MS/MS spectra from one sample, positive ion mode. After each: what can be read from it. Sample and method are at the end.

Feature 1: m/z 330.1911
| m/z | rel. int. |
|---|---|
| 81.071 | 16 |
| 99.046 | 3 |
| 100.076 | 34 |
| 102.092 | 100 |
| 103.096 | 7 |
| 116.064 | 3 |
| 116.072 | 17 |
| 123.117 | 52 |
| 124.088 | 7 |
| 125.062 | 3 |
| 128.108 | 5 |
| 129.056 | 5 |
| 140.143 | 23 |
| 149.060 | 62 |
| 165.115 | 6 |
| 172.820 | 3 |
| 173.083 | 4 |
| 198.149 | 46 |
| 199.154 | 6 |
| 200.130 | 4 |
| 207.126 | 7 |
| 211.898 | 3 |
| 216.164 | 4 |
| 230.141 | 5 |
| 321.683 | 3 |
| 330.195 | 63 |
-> Losses from the precursor: C5H8O4 to 198.149. Fragments with one fitting formula: 140.143 C9H18N+, 102.092 C5H12NO+, 100.076 C5H10NO+. No formula scored well. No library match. Eluted at 2.4 min.

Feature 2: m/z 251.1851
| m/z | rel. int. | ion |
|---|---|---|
| 81.071 | 5 |  |
| 99.082 | 8 |  |
| 99.988 | 2 |  |
| 102.093 | 5 |  |
| 115.076 | 7 | C6H11O2+ |
| 117.091 | 100 | C6H13O2+ |
| 117.999 | 3 |  |
| 118.096 | 7 |  |
| 123.117 | 6 |  |
| 175.135 | 15 |  |
| 193.086 | 5 |  |
| 195.101 | 2 |  |
| 202.111 | 4 |  |
| 228.917 | 6 |  |
| 251.185 | 16 | precursor |
-> Ion C12H27O5+, likely [M+H]+ of C12H26O5; structure open. A better scan would help confirm this. Confidence 0.92. Eluted at 2.5 min.

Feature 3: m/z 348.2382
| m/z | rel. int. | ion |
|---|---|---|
| 81.071 | 17 |  |
| 84.082 | 6 | C5H10N+ |
| 95.087 | 6 |  |
| 97.066 | 6 | C6H9O+ |
| 99.046 | 11 |  |
| 99.082 | 11 | C6H11O+ |
| 101.061 | 9 | C5H9O2+ |
| 102.093 | 14 |  |
| 113.060 | 35 | C6H9O2+ |
| 115.041 | 5 |  |
| 115.077 | 3 |  |
| 123.074 | 3 |  |
| 123.082 | 13 |  |
| 123.117 | 50 |  |
| 127.077 | 13 |  |
| 139.113 | 3 |  |
| 140.109 | 12 |  |
| 143.096 | 39 |  |
| 145.049 | 26 | C6H9O4+ |
| 153.092 | 4 |  |
| 156.104 | 4 |  |
| 159.068 | 6 |  |
| 162.079 | 2 |  |
| 168.104 | 4 |  |
| 184.135 | 4 |  |
| 193.142 | 4 |  |
| 202.107 | 100 | C9H16NO4+ |
| 216.127 | 32 |  |
| 243.146 | 62 |  |
| 250.154 | 40 |  |
| 256.158 | 3 |  |
| 324.220 | 3 |  |
-> Ion C17H34NO6+, likely [M+H]+ of C17H33NO6; structure open. A better scan would help confirm this. Confidence 0.89. Eluted at 2.5 min.

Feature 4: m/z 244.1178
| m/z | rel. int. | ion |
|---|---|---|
| 81.071 | 6 | C6H9+ |
| 87.045 | 14 | C4H7O2+ |
| 95.087 | 2 |  |
| 102.092 | 24 | C5H12NO+ |
| 109.066 | 3 |  |
| 111.045 | 3 |  |
| 112.076 | 20 | C6H10NO+ |
| 115.039 | 100 | C5H7O3+ |
| 116.044 | 6 |  |
| 121.102 | 5 | C9H13+ |
| 123.081 | 5 | C8H11O+ |
| 123.118 | 8 |  |
| 130.086 | 41 | C6H12NO2+ |
| 149.097 | 2 |  |
| 167.109 | 8 |  |
| 184.097 | 26 | C9H14NO3+ (C2H4O2 lost) |
| 185.102 | 3 |  |
| 220.908 | 2 |  |
| 226.218 | 4 |  |
| 230.102 | 21 | C10H16NO5+ (CH2 lost) |
-> Ion formula probably C11H18NO5+. Confidence 0.82. Eluted at 2.5 min.
Possible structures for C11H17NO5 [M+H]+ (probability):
  COC(=O)CCC(=O)N1C(=O)OCC1C(C)C (0.16)
  none of these (0.84)

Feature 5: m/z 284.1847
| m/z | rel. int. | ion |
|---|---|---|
| 81.070 | 48 | C6H9+ |
| 82.074 | 2 |  |
| 84.082 | 3 |  |
| 89.061 | 8 |  |
| 95.087 | 11 |  |
| 102.093 | 4 |  |
| 109.066 | 3 |  |
| 121.103 | 3 |  |
| 123.043 | 7 |  |
| 123.081 | 3 |  |
| 123.117 | 100 |  |
| 124.122 | 10 |  |
| 133.088 | 8 |  |
| 140.145 | 2 |  |
| 143.096 | 8 |  |
| 145.052 | 14 |  |
| 152.109 | 3 |  |
| 154.089 | 2 |  |
| 162.076 | 44 | C6H12NO4+ |
| 163.080 | 3 |  |
| 165.093 | 9 |  |
| 171.128 | 9 |  |
| 197.081 | 13 | C10H13O4+ (C5H13N lost) |
| 202.108 | 17 | C9H16NO4+ (C6H10 lost) |
| 209.119 | 2 |  |
| 239.152 | 11 | C13H21NO3+• |
| 251.131 | 3 |  |
| 269.141 | 3 |  |
| 284.185 | 37 | precursor |
-> Ion formula probably C15H26NO4+. This spectrum alone may not be enough to confirm it. Confidence 0.60. Eluted at 2.6 min.

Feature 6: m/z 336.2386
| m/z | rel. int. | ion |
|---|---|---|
| 81.071 | 6 |  |
| 83.050 | 6 |  |
| 95.081 | 2 |  |
| 95.087 | 15 |  |
| 97.065 | 21 | C6H9O+ |
| 98.074 | 8 |  |
| 99.046 | 7 |  |
| 99.082 | 3 |  |
| 101.060 | 44 | C5H9O2+ |
| 102.093 | 8 |  |
| 115.040 | 2 |  |
| 115.076 | 22 | C6H11O2+ |
| 120.095 | 8 |  |
| 121.101 | 16 | C9H13+ |
| 123.081 | 100 | C8H11O+ |
| 123.118 | 4 |  |
| 124.084 | 12 |  |
| 137.096 | 14 | C9H13O+ |
| 138.105 | 3 |  |
| 139.113 | 2 |  |
| 141.091 | 9 | C8H13O2+ |
| 145.051 | 7 |  |
| 149.073 | 8 |  |
| 155.109 | 9 |  |
| 159.067 | 2 |  |
| 165.091 | 12 | C10H13O2+ |
| 180.115 | 10 | C11H16O2+• |
| 181.124 | 6 |  |
| 193.142 | 8 |  |
| 198.128 | 7 |  |
| 202.110 | 5 |  |
-> Ion C16H34NO6+, likely [M+NH4]+ of C16H30O6; structure open. A better scan would help confirm this. Confidence 0.83. Eluted at 2.6 min.

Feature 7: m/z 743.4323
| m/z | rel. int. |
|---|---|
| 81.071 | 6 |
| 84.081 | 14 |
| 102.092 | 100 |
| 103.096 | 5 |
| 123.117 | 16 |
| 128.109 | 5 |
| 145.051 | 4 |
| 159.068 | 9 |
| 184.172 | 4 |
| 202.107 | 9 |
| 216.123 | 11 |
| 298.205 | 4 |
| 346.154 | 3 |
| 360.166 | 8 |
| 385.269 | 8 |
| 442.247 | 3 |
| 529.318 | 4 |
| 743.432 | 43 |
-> Fragments with one fitting formula: 102.092 C5H12NO+, 84.081 C5H10N+, 81.071 C6H9+. No formula scored well. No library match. Eluted at 2.7 min.

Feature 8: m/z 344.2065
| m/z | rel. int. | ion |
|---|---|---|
| 81.071 | 8 | C6H9+ |
| 83.050 | 8 |  |
| 89.061 | 7 | C4H9O2+ |
| 99.045 | 7 | C5H7O2+ |
| 102.093 | 29 |  |
| 107.087 | 24 |  |
| 115.040 | 7 | C5H7O3+ |
| 119.087 | 7 |  |
| 123.043 | 37 |  |
| 123.082 | 5 |  |
| 123.118 | 25 |  |
| 129.055 | 48 | C6H9O3+ |
| 132.066 | 6 |  |
| 133.087 | 6 |  |
| 135.080 | 100 | C9H11O+ |
| 136.085 | 8 |  |
| 137.059 | 22 | C8H9O2+ |
| 140.108 | 6 |  |
| 145.051 | 6 | C6H9O4+ |
| 147.067 | 31 |  |
| 150.093 | 6 |  |
| 163.077 | 6 | C10H11O2+ |
| 165.076 | 61 | C6H13O5+ |
| 168.104 | 30 |  |
| 179.070 | 5 | C10H11O3+ |
| 197.081 | 26 | C10H13O4+ |
| 197.118 | 6 | C11H17O3+ |
| 198.152 | 7 |  |
| 202.111 | 8 |  |
| 212.131 | 9 |  |
| 232.930 | 10 |  |
| 250.942 | 7 |  |
| 255.122 | 6 |  |
| 271.118 | 7 | C13H19O6+ (C4H11N lost) |
| 296.759 | 6 |  |
| 299.152 | 8 |  |
-> Ion C17H30NO6+, likely [M+NH4]+ of C17H26O6; structure open. A better scan would help confirm this. Confidence 0.87. Eluted at 2.7 min.

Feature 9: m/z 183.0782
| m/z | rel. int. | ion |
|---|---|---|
| 98.985 | 100 | H4O4P+ (C6H12 lost) |
| 113.964 | 4 |  |
| 127.016 | 42 | C2H8O4P+ (C4H8 lost) |
| 131.974 | 2 |  |
| 155.047 | 14 | C4H12O4P+ (C2H4 lost) |
| 183.078 | 2 | precursor |
-> [M+H]+ of C6H15O4P; probably Triethyl phosphate, CCOP(=O)(OCC)OCC or a near isomer. Confidence 0.76. Eluted at 2.8 min.
Possible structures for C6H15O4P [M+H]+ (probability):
  Triethyl phosphate, CCOP(=O)(OCC)OCC (0.49)
  none of these (0.51)

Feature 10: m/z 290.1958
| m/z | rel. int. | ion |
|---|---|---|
| 81.071 | 12 | C6H9+ |
| 83.050 | 3 |  |
| 84.897 | 3 |  |
| 84.961 | 4 |  |
| 89.061 | 3 |  |
| 95.087 | 4 |  |
| 97.066 | 5 |  |
| 99.082 | 5 | C6H11O+ |
| 102.093 | 5 | C5H12NO+ |
| 107.086 | 4 |  |
| 111.082 | 6 | C7H11O+ |
| 113.061 | 5 |  |
| 115.077 | 4 |  |
| 123.119 | 11 |  |
| 127.076 | 5 | C7H11O2+ |
| 138.091 | 100 | C8H12NO+ |
| 143.095 | 4 |  |
| 145.050 | 3 |  |
| 155.108 | 5 | C9H15O2+ |
| 171.104 | 13 | C12H13N+• |
| 202.111 | 14 |  |
| 245.072 | 5 |  |
| 249.044 | 4 |  |
| 251.043 | 14 |  |
| 267.056 | 14 |  |
| 269.052 | 31 |  |
-> Ion C14H28NO5+, likely [M+H]+ of C14H27NO5; structure open. A better scan would help confirm this. Confidence 0.85. Eluted at 2.8 min.

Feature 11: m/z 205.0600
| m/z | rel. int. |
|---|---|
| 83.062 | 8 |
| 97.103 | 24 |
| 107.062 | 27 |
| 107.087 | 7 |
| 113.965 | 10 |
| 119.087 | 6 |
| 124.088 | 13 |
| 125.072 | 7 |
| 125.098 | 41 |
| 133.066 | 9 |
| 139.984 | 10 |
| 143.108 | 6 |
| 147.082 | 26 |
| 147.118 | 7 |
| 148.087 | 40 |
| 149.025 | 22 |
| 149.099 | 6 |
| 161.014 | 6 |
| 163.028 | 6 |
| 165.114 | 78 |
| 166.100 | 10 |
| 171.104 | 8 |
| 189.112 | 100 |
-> Ion formula C6H15NaO4P+; adduct and structure open. Another ion of the same compound would help confirm this. Some main peaks are unassigned, so the spectrum may be mixed. Eluted at 2.8 min.

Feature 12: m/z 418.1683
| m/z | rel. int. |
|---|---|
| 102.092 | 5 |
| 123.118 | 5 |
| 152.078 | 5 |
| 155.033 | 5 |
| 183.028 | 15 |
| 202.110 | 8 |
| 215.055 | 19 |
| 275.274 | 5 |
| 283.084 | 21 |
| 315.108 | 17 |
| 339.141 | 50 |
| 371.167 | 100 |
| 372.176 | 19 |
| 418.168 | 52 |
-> Fragments with one fitting formula: 102.092 C5H12NO+. No formula scored well. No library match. Eluted at 2.8 min.

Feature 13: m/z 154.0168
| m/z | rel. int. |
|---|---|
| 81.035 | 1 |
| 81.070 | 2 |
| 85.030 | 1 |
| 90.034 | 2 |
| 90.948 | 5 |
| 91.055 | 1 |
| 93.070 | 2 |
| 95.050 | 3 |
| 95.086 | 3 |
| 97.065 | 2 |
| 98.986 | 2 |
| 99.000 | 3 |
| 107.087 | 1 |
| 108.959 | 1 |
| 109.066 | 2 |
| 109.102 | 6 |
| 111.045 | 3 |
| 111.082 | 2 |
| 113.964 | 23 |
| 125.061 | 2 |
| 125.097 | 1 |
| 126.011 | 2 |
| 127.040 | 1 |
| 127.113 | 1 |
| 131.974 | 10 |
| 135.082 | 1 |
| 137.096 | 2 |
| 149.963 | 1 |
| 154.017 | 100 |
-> Ion C6H5ClN3+, likely [M+H]+ of C6H4ClN3; structure open. Eluted at 2.9 min.

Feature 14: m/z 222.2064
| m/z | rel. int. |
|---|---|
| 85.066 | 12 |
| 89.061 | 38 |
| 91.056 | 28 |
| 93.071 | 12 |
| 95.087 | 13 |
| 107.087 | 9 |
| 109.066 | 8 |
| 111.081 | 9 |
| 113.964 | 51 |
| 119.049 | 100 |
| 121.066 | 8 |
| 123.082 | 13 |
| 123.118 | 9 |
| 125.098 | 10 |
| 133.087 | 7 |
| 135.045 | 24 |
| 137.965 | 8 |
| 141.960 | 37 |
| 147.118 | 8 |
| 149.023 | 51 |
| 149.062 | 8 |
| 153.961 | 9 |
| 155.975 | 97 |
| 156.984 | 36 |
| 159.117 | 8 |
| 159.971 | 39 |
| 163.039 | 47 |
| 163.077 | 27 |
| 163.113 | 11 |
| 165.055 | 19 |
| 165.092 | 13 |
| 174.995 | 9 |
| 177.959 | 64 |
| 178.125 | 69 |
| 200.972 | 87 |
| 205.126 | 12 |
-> No formula scored well. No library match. Eluted at 2.9 min.

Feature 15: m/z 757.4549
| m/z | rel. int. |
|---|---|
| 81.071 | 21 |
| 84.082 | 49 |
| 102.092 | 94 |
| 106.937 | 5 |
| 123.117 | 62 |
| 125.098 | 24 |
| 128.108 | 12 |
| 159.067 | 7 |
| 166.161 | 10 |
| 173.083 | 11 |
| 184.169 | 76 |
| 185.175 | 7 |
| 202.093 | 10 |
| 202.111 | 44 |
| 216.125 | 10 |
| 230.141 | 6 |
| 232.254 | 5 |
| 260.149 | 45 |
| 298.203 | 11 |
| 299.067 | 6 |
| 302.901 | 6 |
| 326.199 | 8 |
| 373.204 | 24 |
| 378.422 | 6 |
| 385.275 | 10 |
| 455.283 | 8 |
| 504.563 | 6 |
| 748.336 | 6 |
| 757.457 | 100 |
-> Fragments with one fitting formula: 128.108 C7H14NO+, 102.092 C5H12NO+, 81.071 C6H9+. No formula scored well. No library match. Eluted at 2.9 min.

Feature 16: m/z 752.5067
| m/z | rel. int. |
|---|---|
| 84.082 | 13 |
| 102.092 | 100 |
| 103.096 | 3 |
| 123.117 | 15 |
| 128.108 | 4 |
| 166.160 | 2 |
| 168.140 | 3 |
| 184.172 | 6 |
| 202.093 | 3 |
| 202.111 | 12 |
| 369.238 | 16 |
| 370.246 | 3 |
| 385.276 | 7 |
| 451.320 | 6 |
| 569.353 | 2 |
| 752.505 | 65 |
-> Fragments with one fitting formula: 102.092 C5H12NO+. No formula scored well. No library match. Eluted at 2.9 min.

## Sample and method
Listed for the study as a whole: Homo sapiens, environmental samples
Mass spectrometer: Orbitrap (Q-Exactive)
Study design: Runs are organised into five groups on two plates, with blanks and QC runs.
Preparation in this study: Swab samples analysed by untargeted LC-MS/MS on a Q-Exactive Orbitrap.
Run details: material: swab
